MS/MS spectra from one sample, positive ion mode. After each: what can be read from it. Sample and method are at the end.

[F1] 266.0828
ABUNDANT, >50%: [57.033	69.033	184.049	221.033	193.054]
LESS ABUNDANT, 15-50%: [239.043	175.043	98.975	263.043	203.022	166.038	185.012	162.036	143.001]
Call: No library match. No formula scored well. Small ions: 69.033 C4H5O+, 57.033 C3H5O+. Eluted at 74 s.

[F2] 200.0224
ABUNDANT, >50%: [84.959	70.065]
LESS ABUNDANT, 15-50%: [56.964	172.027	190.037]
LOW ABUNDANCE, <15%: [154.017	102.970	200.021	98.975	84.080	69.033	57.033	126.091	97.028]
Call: Probably not a sample metabolite as such: calcium adduct ion, CaC6H10NO4+. Eluted at 71 s.

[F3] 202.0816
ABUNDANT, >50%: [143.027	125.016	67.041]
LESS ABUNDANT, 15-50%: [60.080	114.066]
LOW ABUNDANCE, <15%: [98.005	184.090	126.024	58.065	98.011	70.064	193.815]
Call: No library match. No formula scored well. Small ions: 114.066 C4H8N3O+, 60.080 C3H10N+. Eluted at 76 s.

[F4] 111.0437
ABUNDANT, >50%: [55.054 [C4H7+ (C2O2 lost)]	82.052]
LESS ABUNDANT, 15-50%: [111.043 [C6H7O2+ (precursor)]	65.038 [C5H5+ (CH2O2 lost)]	83.049 [C5H7O+ (CO lost)]	83.060	55.017 [C3H3O+ (C3H4O lost)]	56.964]
LOW ABUNDANCE, <15%: [69.033 [C4H5O+ (C2H2O lost)]	53.038 [C4H5+ (C2H2O2 lost)]	56.049	67.054 [C5H7+ (CO2 lost)]	81.044	97.007]
Call: C6H7O2+; most likely C6H6O2 as [M+H]+. No structure assigned. Eluted at 76 s.
Possible structures for C6H6O2 [M+H]+ (probability): Hydroquinone, Oc1ccc(O)cc1 (5%); Resorcinol, Oc1cccc(O)c1 (4%); Catechol, Oc1ccccc1O (4%); something else (87%)

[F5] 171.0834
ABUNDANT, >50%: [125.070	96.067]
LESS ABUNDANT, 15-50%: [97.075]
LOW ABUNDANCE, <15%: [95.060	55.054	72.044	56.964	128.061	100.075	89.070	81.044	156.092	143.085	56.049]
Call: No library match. No formula scored well. Small ions: 97.075 C5H9N2+, 95.060 C5H7N2+, 72.044 C3H6NO+, 55.054 C4H7+. Eluted at 75 s.

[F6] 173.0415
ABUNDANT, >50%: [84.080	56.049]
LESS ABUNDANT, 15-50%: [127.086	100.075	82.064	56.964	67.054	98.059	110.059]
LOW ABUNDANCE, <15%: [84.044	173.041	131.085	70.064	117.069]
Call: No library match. No formula scored well. Eluted at 72 s.

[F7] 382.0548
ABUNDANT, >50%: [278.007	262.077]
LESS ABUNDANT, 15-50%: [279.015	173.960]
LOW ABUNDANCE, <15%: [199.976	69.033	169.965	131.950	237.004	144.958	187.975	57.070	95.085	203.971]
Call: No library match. Formula candidates: C11H18N3O8P2+ (93% of fragment height). Small ions: 95.085 C7H11+, 69.033 C4H5O+, 57.070 C4H9+. Eluted at 75 s.

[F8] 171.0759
ABUNDANT, >50%: [96.067	125.070 [C6H9N2O+ (CH2O2 lost)]	171.075 [C7H11N2O3+ (precursor)]]
LESS ABUNDANT, 15-50%: [95.059 [C5H7N2+ (C2H4O3 lost)]]
LOW ABUNDANCE, <15%: [97.075 [C5H9N2+ (C2H2O3 lost)]	55.054	72.043]
Call: Tentatively 1-methyl-5-imidazolelactic acid, Cn1cncc1CC(O)C(=O)O (C7H10N2O3, [M+H]+). Likely class: Azoles. Eluted at 74 s.
Possible structures for C7H10N2O3 [M+H]+ (probability): 1-methyl-5-imidazolelactic acid, Cn1cncc1CC(O)C(=O)O (64%); 2-hydroxy-3-(1-methylimidazol-4-yl)propanoic acid, Cn1cnc(CC(O)C(=O)O)c1 (7%); something else (29%)

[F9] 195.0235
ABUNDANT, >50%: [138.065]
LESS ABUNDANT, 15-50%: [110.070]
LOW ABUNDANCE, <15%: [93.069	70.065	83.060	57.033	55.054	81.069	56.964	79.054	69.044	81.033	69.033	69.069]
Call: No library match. No formula scored well. Small ions: 81.033 C5H5O+, 79.054 C6H7+, 69.044 C3H5N2+, 69.033 C4H5O+. Eluted at 73 s.

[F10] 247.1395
ABUNDANT, >50%: [90.055 [C3H8NO2+]]
LESS ABUNDANT, 15-50%: [97.028 [C5H5O2+]	157.060 [C6H9N2O3+ (C3H10N2O lost)]	111.055 [C5H7N2O+]	115.039 [C5H7O3+]	85.028 [C4H5O2+]	70.065 [C4H8N+]	88.039 [C3H6NO2+]]
LOW ABUNDANCE, <15%: [119.019	205.055	87.055 [C3H7N2O+]	116.070 [C5H10NO2+]	143.019	69.033 [C4H5O+]]
Call: Tentative composition C9H19N4O4+. This ion alone may not settle the call. Eluted at 73 s.

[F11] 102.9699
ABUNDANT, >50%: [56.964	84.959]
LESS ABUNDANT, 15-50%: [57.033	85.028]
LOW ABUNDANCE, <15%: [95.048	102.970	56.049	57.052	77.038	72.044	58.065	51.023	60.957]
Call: Probably not a sample metabolite as such: calcium adduct ion, CaCH3O3+. Eluted at 74 s.

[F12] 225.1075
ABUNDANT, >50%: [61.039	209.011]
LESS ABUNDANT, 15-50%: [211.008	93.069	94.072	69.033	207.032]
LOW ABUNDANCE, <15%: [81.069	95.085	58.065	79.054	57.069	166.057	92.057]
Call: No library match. No formula scored well. Small ions: 95.085 C7H11+, 81.069 C6H9+, 69.033 C4H5O+, 58.065 C3H8N+, 57.069 C4H9+. Eluted at 76 s.

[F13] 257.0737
ABUNDANT, >50%: [257.073 [C8H14N2NaO6+ (precursor)]]
LOW ABUNDANCE, <15%: [80.947	57.069 [C4H9+]	167.042 [C5H8N2NaO3+ (C3H6O3 lost)]	69.033 [C4H5O+]	95.085 [C7H11+]	82.944	69.069 [C5H9+]	71.085 [C5H11+]	81.069 [C6H9+]	55.054 [C4H7+]	57.033 [C3H5O+]	98.975	109.100]
Call: Tentative composition C8H14N2NaO6+. Possibly formed in the source. Eluted at 72 s.

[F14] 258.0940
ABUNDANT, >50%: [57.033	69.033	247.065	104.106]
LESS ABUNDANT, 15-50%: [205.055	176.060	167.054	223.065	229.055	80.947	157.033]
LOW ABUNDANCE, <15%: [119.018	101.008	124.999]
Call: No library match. No formula scored well. Small ions: 104.106 C5H14NO+, 69.033 C4H5O+, 57.033 C3H5O+. Eluted at 75 s.

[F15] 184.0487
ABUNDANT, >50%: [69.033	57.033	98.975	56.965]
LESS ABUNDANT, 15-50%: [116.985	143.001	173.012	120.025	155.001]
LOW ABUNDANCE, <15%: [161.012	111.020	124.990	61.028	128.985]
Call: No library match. No formula scored well. Small ions: 61.028 C2H5O2+. Eluted at 73 s.

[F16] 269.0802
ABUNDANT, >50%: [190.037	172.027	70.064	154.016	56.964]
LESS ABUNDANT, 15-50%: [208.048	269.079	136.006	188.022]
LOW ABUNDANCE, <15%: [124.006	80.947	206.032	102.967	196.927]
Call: Probably not a sample metabolite as such: calcium adduct ion, CaC10H17N2O4+. Eluted at 71 s.

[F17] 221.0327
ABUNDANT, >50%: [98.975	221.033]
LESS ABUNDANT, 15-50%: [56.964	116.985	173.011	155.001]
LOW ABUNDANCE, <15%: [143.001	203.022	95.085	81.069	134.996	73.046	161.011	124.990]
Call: Probably not a sample metabolite as such: calcium adduct ion, CaC6H13O6+. Eluted at 75 s.

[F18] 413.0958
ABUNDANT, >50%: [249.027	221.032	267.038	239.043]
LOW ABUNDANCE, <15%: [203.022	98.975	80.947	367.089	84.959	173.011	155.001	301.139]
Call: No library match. Formula candidates: C12H21N4O10S+ (85% of fragment height); C13H27KO10P+ (88% of fragment height). Neutral losses: C6H10O4 to 267.038. Eluted at 73 s.

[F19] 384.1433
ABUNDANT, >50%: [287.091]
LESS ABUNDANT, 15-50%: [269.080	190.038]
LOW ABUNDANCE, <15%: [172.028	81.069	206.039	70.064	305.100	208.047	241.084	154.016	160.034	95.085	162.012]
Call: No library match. No formula scored well. Small ions: 81.069 C6H9+, 70.064 C4H8N+. Eluted at 71 s.

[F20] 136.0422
ABUNDANT, >50%: [119.015 [C4H7O2S+ (NH3 lost)]	73.028 [C3H5O2+ (CH5NS lost)]	77.005 [C2H5OS+ (C2H5NO lost)]]
LESS ABUNDANT, 15-50%: [74.989 [C2H3OS+ (C2H7NO lost)]	90.036 [C3H8NS+ (CH2O2 lost)]	91.054]
LOW ABUNDANCE, <15%: [55.017 [C3H3O+ (CH7NOS lost)]	75.026 [C3H7S+ (CH3NO2 lost)]	80.049	136.038	109.010	108.044	61.010 [C2H5S+ (C2H5NO2 lost)]	93.056]
Call: Tentatively Methylcysteine, CSCC(N)C(=O)O (C4H9NO2S, [M+H]+). Likely class: Carboxylic acids and derivatives. Eluted at 77 s.
Possible structures for C4H9NO2S [M+H]+ (probability): Methylcysteine, CSCC(N)C(=O)O (59%); something else (41%)

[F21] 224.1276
ABUNDANT, >50%: [60.044 [C2H6NO+]	93.069 [C7H9+]	210.011]
LESS ABUNDANT, 15-50%: [165.054 [C9H9O3+ (C3H9N lost)]	110.059 [C6H8NO+]	111.043 [C6H7O2+]	224.128 [C12H18NO3+ (precursor)]	79.054 [C6H7+]	121.064 [C8H9O+]	146.080 [C6H12NO3+ (C6H6 lost)]	56.049 [C3H6N+]	182.101	55.017 [C3H3O+]	83.048 [C5H7O+]]
Call: Tentative composition C12H18NO3+. Eluted at 78 s.

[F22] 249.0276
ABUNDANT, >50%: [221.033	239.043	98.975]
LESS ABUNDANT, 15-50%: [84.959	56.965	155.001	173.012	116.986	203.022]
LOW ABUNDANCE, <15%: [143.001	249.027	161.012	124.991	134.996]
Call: Probably not a sample metabolite as such: calcium adduct ion, CaC7H13O7+. Eluted at 73 s.

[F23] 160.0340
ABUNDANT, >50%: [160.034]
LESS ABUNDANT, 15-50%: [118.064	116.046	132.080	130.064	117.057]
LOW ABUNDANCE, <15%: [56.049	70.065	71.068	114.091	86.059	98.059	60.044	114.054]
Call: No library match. No formula scored well. Small ions: 60.044 C2H6NO+. Eluted at 71 s.

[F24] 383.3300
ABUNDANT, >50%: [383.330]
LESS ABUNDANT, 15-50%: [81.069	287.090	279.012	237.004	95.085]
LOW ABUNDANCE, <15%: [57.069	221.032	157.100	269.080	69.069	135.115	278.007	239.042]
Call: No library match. No formula scored well. Small ions: 157.100 C12H13+, 95.085 C7H11+, 81.069 C6H9+, 69.069 C5H9+, 57.069 C4H9+. Eluted at 73 s.

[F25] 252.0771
ABUNDANT, >50%: [178.040 [C6H9N3NaS+ (C3H6O2 lost)]	165.008 [C5H6N2NaOS+ (C4H9NO lost)]]
LESS ABUNDANT, 15-50%: [149.014 [C5H6N2NaS+]	193.064]
LOW ABUNDANCE, <15%: [208.087 [C8H15N3NaS+ (CO2 lost)]	252.077 [C9H15N3NaO2S+ (precursor)]	170.073 [C7H12N3S+ (C2H3NaO2 lost)]	193.003	222.014]
Call: Tentatively Ergothioneine, C[N+](C)(C)C(Cc1cnc([S-])[nH]1)C(=O)O (C9H15N3O2S, [M+Na]+). Likely class: Carboxylic acids and derivatives. Eluted at 77 s.
Possible structures for C9H15N3O2S [M+Na]+ (probability): Ergothioneine, C[N+](C)(C)C(Cc1cnc([S-])[nH]1)C(=O)O (51%); something else (49%)

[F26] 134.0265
ABUNDANT, >50%: [88.021 [C3H6NS+ (CH2O2 lost)]]
LESS ABUNDANT, 15-50%: [106.064	58.995 [C2H3S+ (C2H5NO2 lost)]	88.075	79.054	70.064 [C4H8N+ (O2S lost)]]
LOW ABUNDANCE, <15%: [106.072	61.010 [C2H5S+ (C2H3NO2 lost)]	56.049 [C3H6N+ (CH2O2S lost)]	95.048	119.072	74.023 [C2H4NO2+ (C2H4S lost)]	65.038	80.049]
Call: [M+H]+ of C4H7NO2S, probably Thiazolidine-4-carboxylic acid, O=C(O)C1CSCN1. Likely class: Carboxylic acids and derivatives. Eluted at 76 s.
Possible structures for C4H7NO2S [M+H]+ (probability): Thiazolidine-4-carboxylic acid, O=C(O)C1CSCN1 (72%); 3,4-dihydro-2H-1,3-thiazole-1-carboxylic acid, O=C(O)S1=CCNC1 (9%); 1,2-thiazolidine-4-carboxylic acid, O=C(O)C1CNSC1 (3%); something else (16%)

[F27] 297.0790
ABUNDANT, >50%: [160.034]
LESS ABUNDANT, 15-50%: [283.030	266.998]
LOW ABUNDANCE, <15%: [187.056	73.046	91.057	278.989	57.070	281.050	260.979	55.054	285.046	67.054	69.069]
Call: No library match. No formula scored well. Small ions: 57.070 C4H9+, 55.054 C4H7+. Eluted at 72 s.

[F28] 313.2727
ABUNDANT, >50%: [57.069 [C4H9+]	71.085 [C5H11+]]
LESS ABUNDANT, 15-50%: [313.272 [C19H37O3+ (precursor)]	57.033 [C3H5O+]	95.085 [C7H11+]	85.100 [C6H13+]	81.069 [C6H9+]	83.085 [C6H11+]]
LOW ABUNDANCE, <15%: [69.069 [C5H9+]	67.054 [C5H7+]	109.100 [C8H13+]	55.054 [C4H7+]	97.100 [C7H13+]	132.986]
Call: Likely the lipid MG 16:0 (C19H38O4, [M+H-H2O]+). Eluted at 78 s.

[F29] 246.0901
ABUNDANT, >50%: [143.026 [C5H7N2OS+]	125.016 [C5H5N2S+]	67.041	60.080 [C3H10N+]]
LESS ABUNDANT, 15-50%: [114.065 [C4H8N3O+]	246.093	202.100 [C8H16N3OS+ (CO2 lost)]]
LOW ABUNDANCE, <15%: [184.090 [C8H14N3S+ (CH2O3 lost)]	98.005 [C4H4NS+]	126.024	159.021 [C5H7N2O2S+ (C4H9NO lost)]	84.080 [C5H10N+]	97.028	228.083]
Call: C9H16N3O3S+; most likely C9H16N3O3S as [M]+. No structure assigned. Eluted at 77 s.
Possible structures (probability): C[N+](C)(C)C(C(=O)[O-])C(O)c1c[nH]c(=S)[nH]1 as [M]+ (18%); C[N+](C)(C)C(Cc1cnc(SO)[nH]1)C(=O)O as [M]+ (6%); something else (76%)

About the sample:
Organism or sample type: Homo sapiens
MS platform: Orbitrap Fusion Lumos
Sample: extract: cold ethanol protein precipitation; material: plasma (NIST SRM 1950); method: C18 HSS T3, positive mode
Dataset: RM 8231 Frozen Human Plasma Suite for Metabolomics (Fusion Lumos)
